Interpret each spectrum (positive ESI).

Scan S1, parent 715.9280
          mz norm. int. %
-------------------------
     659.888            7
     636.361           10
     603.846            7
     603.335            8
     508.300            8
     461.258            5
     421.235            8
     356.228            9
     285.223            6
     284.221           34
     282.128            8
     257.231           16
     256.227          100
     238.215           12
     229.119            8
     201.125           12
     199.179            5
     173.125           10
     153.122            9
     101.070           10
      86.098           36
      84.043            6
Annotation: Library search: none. Formula: undetermined. Low-mass fragments fit 101.070 C4H9N2O+, 86.098 C5H12N+. Commonly read as 86.098 (leucine or isoleucine immonium), though other structures fit. It comes off at 446 s.

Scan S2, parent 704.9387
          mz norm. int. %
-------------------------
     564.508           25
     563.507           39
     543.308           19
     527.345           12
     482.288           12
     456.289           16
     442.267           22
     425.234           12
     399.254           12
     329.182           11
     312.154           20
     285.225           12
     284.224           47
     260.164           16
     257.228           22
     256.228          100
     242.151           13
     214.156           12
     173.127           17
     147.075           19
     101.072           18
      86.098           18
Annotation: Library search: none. Formula: undetermined. Low-mass fragments fit 101.072 C4H9N2O+, 86.098 C5H12N+. Commonly read as 86.098 (leucine or isoleucine immonium), though other structures fit. It comes off at 447 s.

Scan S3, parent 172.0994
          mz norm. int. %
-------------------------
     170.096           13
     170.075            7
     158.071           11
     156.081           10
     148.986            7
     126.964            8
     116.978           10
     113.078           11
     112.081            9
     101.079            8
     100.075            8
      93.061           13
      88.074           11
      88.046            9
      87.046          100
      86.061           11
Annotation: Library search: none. Formula: undetermined. Low-mass fragments fit 87.046 C4H7O2+, 86.061 C4H8NO+. It comes off at 781 s.

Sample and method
Source given for the study: environmental samples
Instrument: maXis
Preparation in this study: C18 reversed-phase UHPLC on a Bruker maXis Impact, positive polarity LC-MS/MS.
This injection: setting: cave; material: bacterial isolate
Data set: Cave Bacteria Metabolic Profiling
